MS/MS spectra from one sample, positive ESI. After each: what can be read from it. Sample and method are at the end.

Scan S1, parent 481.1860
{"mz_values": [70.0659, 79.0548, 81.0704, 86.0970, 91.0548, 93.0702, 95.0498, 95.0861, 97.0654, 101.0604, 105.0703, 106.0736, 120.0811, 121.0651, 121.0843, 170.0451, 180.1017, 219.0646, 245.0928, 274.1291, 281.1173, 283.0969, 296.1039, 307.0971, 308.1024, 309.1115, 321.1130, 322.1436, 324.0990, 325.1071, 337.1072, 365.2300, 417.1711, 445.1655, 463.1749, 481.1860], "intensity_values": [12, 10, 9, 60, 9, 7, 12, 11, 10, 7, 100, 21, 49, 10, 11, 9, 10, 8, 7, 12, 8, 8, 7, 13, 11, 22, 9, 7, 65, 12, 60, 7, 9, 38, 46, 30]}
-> Losses from the precursor: 2 H2O to 445.1655. By mass alone: 170.0451 C7H8NO4+, 121.0651 C8H9O+, 120.0811 C8H10N+, 105.0703 C8H9+, 101.0604 C5H9O2+, 97.0654 C6H9O+, 95.0861 C7H11+, 95.0498 C6H7O+, 93.0702 C7H9+, 91.0548 C7H7+, 86.0970 C5H12N+, 81.0704 C6H9+, 79.0548 C6H7+. Often a marker: 120.0811 (phenylalanine immonium), 86.0970 (leucine or isoleucine immonium); isomers are possible. Observed at 10.8 min.

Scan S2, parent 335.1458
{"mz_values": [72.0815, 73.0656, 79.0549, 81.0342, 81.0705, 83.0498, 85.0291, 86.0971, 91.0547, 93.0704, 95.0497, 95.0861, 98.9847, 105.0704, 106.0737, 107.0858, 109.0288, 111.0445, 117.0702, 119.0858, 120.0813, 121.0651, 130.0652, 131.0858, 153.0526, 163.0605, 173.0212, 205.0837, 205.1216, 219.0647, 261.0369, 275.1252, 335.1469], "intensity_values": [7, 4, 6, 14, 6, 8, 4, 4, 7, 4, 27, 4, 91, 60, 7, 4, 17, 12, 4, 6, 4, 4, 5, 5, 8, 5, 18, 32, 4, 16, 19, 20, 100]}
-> Tentative composition C14H27N2O3S2+. The call may need more than this one scan. Observed at 10.7 min.
Chance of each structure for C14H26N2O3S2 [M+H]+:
  Lipoyllysine, NC(CCCCNC(=O)CCCCC1CCSS1)C(=O)O: 34%
  6-amino-2-[5-(dithiolan-3-yl)pentanoylamino]hexanoic acid, NCCCCC(NC(=O)CCCCC1CCSS1)C(=O)O: 3%
  not listed: 63%
Fragment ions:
  m/z 72.0815 C4H10N+
  m/z 73.0656 C4H9O+
  m/z 79.0549 C6H7+
  m/z 81.0342 C5H5O+
  m/z 81.0705 C6H9+
  m/z 83.0498 C5H7O+
  m/z 85.0291 C4H5O2+
  m/z 86.0971 C5H12N+
  m/z 91.0547 C7H7+
  m/z 93.0704 C7H9+
  m/z 95.0497 C6H7O+
  m/z 95.0861 C7H11+
  m/z 105.0704 C8H9+
  m/z 107.0858 C8H11+
  m/z 109.0288 C6H5O2+
  m/z 111.0445 C6H7O2+
  m/z 117.0702 C9H9+
  m/z 119.0858 C9H11+
  m/z 120.0813 C8H10N+
  m/z 121.0651 C8H9O+
  m/z 130.0652 C9H8N+
  m/z 131.0858 C10H11+
  m/z 153.0526 C4H13N2S2+
  m/z 163.0605 C7H15S2+
  m/z 173.0212 C6H9N2S2+
  m/z 205.0837 C8H17N2S2+
  m/z 275.1252 C12H23N2OS2+ loss of C2H4O2
  m/z 335.1469 C14H27N2O3S2+ precursor

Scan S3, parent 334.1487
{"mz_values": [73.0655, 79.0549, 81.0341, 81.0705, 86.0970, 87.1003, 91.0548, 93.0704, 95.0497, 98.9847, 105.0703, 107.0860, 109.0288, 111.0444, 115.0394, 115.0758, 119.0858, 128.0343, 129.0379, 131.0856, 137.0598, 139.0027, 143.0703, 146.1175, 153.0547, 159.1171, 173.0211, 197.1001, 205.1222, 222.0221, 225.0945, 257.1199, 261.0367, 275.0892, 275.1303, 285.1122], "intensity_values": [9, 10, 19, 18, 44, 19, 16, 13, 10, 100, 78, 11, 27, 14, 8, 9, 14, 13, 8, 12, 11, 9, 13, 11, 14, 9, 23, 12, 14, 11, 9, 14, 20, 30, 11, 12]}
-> By mass alone: 159.1171 C12H15+, 153.0547 C8H9O3+, 146.1175 C7H16NO2+, 143.0703 C7H11O3+, 131.0856 C10H11+, 128.0343 C5H6NO3+, 119.0858 C9H11+, 115.0758 C6H11O2+, 115.0394 C5H7O3+, 111.0444 C6H7O2+, 109.0288 C6H5O2+, 107.0860 C8H11+, 105.0703 C8H9+, 95.0497 C6H7O+, 93.0704 C7H9+, 91.0548 C7H7+, 86.0970 C5H12N+, 81.0705 C6H9+, 81.0341 C5H5O+, 79.0549 C6H7+, 73.0655 C4H9O+. Often a marker: 91.0548 (benzyl or tropylium), 86.0970 (leucine or isoleucine immonium); isomers are possible. Observed at 10.5 min.

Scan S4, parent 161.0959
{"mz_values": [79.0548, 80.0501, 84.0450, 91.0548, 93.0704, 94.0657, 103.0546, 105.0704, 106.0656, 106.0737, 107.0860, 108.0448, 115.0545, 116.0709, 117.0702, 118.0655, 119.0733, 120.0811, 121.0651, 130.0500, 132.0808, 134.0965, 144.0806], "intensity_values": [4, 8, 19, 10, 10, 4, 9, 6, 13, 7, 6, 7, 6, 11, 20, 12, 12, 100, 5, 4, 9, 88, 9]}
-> By mass alone: 132.0808 C9H10N+, 120.0811 C8H10N+, 118.0655 C8H8N+, 117.0702 C9H9+, 115.0545 C9H7+, 107.0860 C8H11+, 106.0656 C7H8N+, 105.0704 C8H9+, 103.0546 C8H7+, 93.0704 C7H9+, 91.0548 C7H7+. Often a marker: 120.0811 (phenylalanine immonium); isomers are possible. Observed at 10.6 min.

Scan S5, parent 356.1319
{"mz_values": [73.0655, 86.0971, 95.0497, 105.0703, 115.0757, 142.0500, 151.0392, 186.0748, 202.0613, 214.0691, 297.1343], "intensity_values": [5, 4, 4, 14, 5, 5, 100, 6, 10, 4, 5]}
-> By mass alone: 142.0500 C6H8NO3+, 105.0703 C8H9+. Observed at 10.5 min.

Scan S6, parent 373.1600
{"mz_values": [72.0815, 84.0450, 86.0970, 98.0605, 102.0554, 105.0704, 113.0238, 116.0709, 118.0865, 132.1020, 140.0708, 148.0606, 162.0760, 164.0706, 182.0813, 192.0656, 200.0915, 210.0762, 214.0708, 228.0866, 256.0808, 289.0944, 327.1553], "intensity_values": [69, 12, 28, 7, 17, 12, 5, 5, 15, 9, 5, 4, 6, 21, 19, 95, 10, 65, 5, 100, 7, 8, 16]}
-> Candidate ion formulas, none certain: C16H25N2O8+ (score 0.70, explains 97%). If right, neutral C16H24N2O8, [M+H]+. If C16H25N2O8+: fragment formulas: 327.1553 C15H23N2O6+, 228.0866 C10H14NO5+, 214.0708 C9H12NO5+, 210.0762 C10H12NO4+, 200.0915 C9H14NO4+, 192.0656 C10H10NO3+, 182.0813 C9H12NO3+, 164.0706 C9H10NO2+, 162.0760 C6H12NO4+, 148.0606 C5H10NO4+, 140.0708 C7H10NO2+, 132.1020 C6H14NO2+, 118.0865 C5H12NO2+, 116.0709 C5H10NO2+, 113.0238 C5H5O3+, 105.0704 C8H9+, 102.0554 C4H8NO2+, 98.0605 C5H8NO+, 86.0970 C5H12N+, 84.0450 C4H6NO+, 72.0815 C4H10N+. Losses from the precursor: CH2O2 to 327.1553. Observed at 10.4 min.

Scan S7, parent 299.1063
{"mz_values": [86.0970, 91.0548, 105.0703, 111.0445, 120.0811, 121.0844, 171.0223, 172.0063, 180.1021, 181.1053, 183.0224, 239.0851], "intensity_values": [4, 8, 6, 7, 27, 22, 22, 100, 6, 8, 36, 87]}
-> Candidate ion formulas, none certain: C13H19N2O4S+ (score 0.53, explains 91%). If right, neutral C13H18N2O4S, [M+H]+. If C13H19N2O4S+: assigned ions: 239.0851 C11H15N2O2S+, 183.0224 C7H7N2O2S+, 181.1053 C11H17S+, 180.1021 C10H14NO2+, 172.0063 C6H6NO3S+, 171.0223 C6H7N2O2S+, 120.0811 C8H10N+, 111.0445 C6H7O2+, 105.0703 C8H9+, 91.0548 C7H7+, 86.0970 C5H12N+. Losses from the precursor: C2H4O2 to 239.0851. Observed at 10.7 min.

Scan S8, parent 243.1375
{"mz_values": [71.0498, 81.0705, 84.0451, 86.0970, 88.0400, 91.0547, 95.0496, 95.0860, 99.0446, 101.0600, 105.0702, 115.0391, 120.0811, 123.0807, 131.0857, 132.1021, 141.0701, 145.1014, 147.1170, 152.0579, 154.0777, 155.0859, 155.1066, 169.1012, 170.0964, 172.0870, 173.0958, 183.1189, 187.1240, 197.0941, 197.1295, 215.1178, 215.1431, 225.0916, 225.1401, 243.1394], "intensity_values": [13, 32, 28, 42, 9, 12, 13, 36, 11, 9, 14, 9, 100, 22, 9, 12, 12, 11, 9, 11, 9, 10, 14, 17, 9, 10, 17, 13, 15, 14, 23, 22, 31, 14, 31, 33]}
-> Losses from the precursor: CO to 215.1431. By mass alone: 172.0870 C10H10N3+, 170.0964 C12H12N+, 169.1012 C13H13+, 155.0859 C12H11+, 147.1170 C11H15+, 145.1014 C11H13+, 141.0701 C11H9+, 131.0857 C10H11+, 123.0807 C8H11O+, 120.0811 C8H10N+, 105.0702 C8H9+, 101.0600 C5H9O2+, 99.0446 C5H7O2+, 95.0860 C7H11+, 95.0496 C6H7O+, 91.0547 C7H7+, 86.0970 C5H12N+, 81.0705 C6H9+, 71.0498 C4H7O+. Often a marker: 120.0811 (phenylalanine immonium), 86.0970 (leucine or isoleucine immonium); isomers are possible. Observed at 10.8 min.

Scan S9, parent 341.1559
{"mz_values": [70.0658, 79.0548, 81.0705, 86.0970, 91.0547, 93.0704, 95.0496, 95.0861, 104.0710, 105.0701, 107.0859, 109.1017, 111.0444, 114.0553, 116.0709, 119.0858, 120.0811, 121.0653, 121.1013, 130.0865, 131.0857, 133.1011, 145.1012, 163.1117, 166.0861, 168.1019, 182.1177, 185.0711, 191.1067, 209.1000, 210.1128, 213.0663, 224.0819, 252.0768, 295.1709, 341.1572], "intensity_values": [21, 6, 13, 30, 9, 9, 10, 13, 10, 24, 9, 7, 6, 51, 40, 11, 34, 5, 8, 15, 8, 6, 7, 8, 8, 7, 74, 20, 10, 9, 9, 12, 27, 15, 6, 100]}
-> Candidate ion formulas, none certain: C12H25N2O9+ (score 0.41, explains 83%). By mass alone: 163.1117 C11H15O+, 145.1012 C11H13+, 133.1011 C10H13+, 131.0857 C10H11+, 130.0865 C6H12NO2+, 121.1013 C9H13+, 121.0653 C8H9O+, 120.0811 C8H10N+, 119.0858 C9H11+, 116.0709 C5H10NO2+, 114.0553 C5H8NO2+, 111.0444 C6H7O2+, 109.1017 C8H13+, 107.0859 C8H11+, 105.0701 C8H9+, 104.0710 C4H10NO2+, 95.0861 C7H11+, 95.0496 C6H7O+, 93.0704 C7H9+, 91.0547 C7H7+, 86.0970 C5H12N+, 81.0705 C6H9+, 79.0548 C6H7+, 70.0658 C4H8N+. Often a marker: 120.0811 (phenylalanine immonium), 86.0970 (leucine or isoleucine immonium), 70.0658 (proline immonium); isomers are possible. Observed at 10.7 min.

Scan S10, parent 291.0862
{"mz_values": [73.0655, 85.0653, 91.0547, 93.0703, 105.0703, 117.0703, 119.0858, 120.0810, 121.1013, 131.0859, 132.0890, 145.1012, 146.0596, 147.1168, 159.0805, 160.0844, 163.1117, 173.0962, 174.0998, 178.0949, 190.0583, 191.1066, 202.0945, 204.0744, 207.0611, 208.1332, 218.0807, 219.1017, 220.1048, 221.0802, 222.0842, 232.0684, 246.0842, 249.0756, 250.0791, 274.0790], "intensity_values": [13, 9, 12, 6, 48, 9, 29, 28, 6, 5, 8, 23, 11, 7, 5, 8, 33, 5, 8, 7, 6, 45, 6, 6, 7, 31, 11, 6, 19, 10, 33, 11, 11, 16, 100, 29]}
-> Losses from the precursor: C2H2O to 249.0756. By mass alone: 145.1012 C11H13+, 121.1013 C9H13+, 120.0810 C8H10N+, 119.0858 C9H11+, 117.0703 C9H9+, 105.0703 C8H9+, 93.0703 C7H9+, 91.0547 C7H7+, 85.0653 C5H9O+, 73.0655 C4H9O+. Often a marker: 120.0810 (phenylalanine immonium); isomers are possible. Observed at 10.6 min.

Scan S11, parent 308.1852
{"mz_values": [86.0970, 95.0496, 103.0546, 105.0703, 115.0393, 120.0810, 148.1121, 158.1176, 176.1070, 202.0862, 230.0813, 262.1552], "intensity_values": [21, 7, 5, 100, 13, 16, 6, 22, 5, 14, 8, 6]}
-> Tentative composition C17H26NO4+. Observed at 10.7 min.
Fragment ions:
  m/z 86.0970 C5H12N+
  m/z 95.0496 C6H7O+
  m/z 103.0546 C8H7+
  m/z 105.0703 C8H9+
  m/z 115.0393 C5H7O3+
  m/z 120.0810 C8H10N+
  m/z 148.1121 C10H14N+
  m/z 158.1176 C8H16NO2+
  m/z 176.1070 C11H14NO+

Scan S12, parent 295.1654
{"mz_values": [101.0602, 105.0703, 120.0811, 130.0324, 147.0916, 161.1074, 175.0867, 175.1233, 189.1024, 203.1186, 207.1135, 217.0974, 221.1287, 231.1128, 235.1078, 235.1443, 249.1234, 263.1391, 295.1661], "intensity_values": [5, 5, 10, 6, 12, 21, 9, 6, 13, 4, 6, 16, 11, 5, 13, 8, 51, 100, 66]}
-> Tentative composition C15H23N2O4+. Observed at 10.6 min.
Fragment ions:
  m/z 101.0602 C5H9O2+
  m/z 105.0703 C8H9+
  m/z 120.0811 C8H10N+
  m/z 147.0916 C9H11N2+
  m/z 161.1074 C10H13N2+
  m/z 175.0867 C10H11N2O+
  m/z 175.1233 C11H15N2+
  m/z 189.1024 C11H13N2O+
  m/z 203.1186 C12H15N2O+ loss of C3H8O3
  m/z 207.1135 C11H15N2O2+ loss of C4H8O2
  m/z 217.0974 C12H13N2O2+ loss of C3H10O2
  m/z 221.1287 C12H17N2O2+ loss of C3H6O2
  m/z 231.1128 C13H15N2O2+ loss of C2H8O2
  m/z 235.1078 C12H15N2O3+ loss of C3H8O
  m/z 235.1443 C13H19N2O2+ loss of C2H4O2
  m/z 249.1234 C13H17N2O3+ loss of C2H6O
  m/z 263.1391 C14H19N2O3+ loss of CH4O
  m/z 295.1661 C15H23N2O4+ precursor

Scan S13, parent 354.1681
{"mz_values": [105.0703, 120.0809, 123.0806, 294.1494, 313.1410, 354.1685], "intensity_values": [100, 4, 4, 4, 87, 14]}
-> Tentative composition C19H25NNaO4+. Observed at 10.8 min.
Fragment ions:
  m/z 105.0703 C8H9+
  m/z 120.0809 C8H10N+
  m/z 123.0806 C8H11O+
  m/z 294.1494 C19H20NO2+ loss of H5NaO2
  m/z 313.1410 C17H22NaO4+ loss of C2H3N
  m/z 354.1685 C19H25NNaO4+ precursor

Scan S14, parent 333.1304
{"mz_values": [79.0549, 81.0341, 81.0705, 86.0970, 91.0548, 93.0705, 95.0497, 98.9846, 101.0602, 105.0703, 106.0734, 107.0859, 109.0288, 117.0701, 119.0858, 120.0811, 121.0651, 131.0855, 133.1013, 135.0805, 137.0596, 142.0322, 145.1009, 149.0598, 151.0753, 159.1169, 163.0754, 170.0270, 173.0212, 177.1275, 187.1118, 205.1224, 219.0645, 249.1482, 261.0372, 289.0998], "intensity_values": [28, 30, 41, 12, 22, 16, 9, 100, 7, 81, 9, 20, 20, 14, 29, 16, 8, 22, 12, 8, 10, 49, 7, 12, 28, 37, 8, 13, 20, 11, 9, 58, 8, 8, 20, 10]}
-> By mass alone: 159.1169 C12H15+, 145.1009 C11H13+, 135.0805 C9H11O+, 133.1013 C10H13+, 131.0855 C10H11+, 121.0651 C8H9O+, 120.0811 C8H10N+, 119.0858 C9H11+, 117.0701 C9H9+, 109.0288 C6H5O2+, 107.0859 C8H11+, 105.0703 C8H9+, 101.0602 C5H9O2+, 95.0497 C6H7O+, 93.0705 C7H9+, 91.0548 C7H7+, 86.0970 C5H12N+, 81.0705 C6H9+, 81.0341 C5H5O+, 79.0549 C6H7+. Often a marker: 120.0811 (phenylalanine immonium), 91.0548 (benzyl or tropylium); isomers are possible. Observed at 10.5 min.

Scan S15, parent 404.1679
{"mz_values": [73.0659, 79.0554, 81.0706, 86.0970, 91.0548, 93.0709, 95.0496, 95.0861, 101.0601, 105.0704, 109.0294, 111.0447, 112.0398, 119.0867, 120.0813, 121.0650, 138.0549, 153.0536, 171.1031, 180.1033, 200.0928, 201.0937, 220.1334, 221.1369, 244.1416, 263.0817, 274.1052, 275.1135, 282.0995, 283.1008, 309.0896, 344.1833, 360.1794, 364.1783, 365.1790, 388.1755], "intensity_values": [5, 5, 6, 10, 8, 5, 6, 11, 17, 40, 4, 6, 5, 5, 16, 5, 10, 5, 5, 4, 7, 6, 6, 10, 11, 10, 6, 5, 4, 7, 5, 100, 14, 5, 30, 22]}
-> Ion C19H27NNaO7+, likely [M+Na]+ of C19H27NO7; structure open. This ion alone may not settle the call. Observed at 10.5 min.
Fragment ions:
  m/z 73.0659 C4H9O+
  m/z 79.0554 C6H7+
  m/z 81.0706 C6H9+
  m/z 86.0970 C5H12N+
  m/z 91.0548 C7H7+
  m/z 93.0709 C7H9+
  m/z 95.0496 C6H7O+
  m/z 95.0861 C7H11+
  m/z 101.0601 C5H9O2+
  m/z 105.0704 C8H9+
  m/z 109.0294 C6H5O2+
  m/z 111.0447 C6H7O2+
  m/z 112.0398 C5H6NO2+
  m/z 119.0867 C9H11+
  m/z 120.0813 C8H10N+
  m/z 121.0650 C8H9O+
  m/z 138.0549 C7H8NO2+
  m/z 200.0928 C9H14NO4+
  m/z 220.1334 C13H18NO2+
  m/z 274.1052 C13H17NNaO4+
  m/z 275.1135 C12H19O7+
  m/z 360.1794 C18H27NNaO5+ loss of CO2

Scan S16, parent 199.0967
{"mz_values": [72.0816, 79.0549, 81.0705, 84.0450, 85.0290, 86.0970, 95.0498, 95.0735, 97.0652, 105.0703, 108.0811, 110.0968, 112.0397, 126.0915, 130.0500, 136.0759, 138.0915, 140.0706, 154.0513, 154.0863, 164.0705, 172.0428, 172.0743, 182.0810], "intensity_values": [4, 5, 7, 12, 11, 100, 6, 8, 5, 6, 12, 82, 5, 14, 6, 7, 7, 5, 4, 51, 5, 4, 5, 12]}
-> By mass alone: 154.0863 C8H12NO2+, 138.0915 C8H12NO+, 136.0759 C8H10NO+, 130.0500 C5H8NO3+, 126.0915 C7H12NO+, 108.0811 C7H10N+, 105.0703 C8H9+, 97.0652 C6H9O+, 95.0498 C6H7O+, 85.0290 C4H5O2+, 81.0705 C6H9+. Observed at 10.5 min.

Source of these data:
Species named by the depositors: Streptomyces
MS platform: Q Exactive
Sample: extract: methanol; genotype: wild type
Dataset: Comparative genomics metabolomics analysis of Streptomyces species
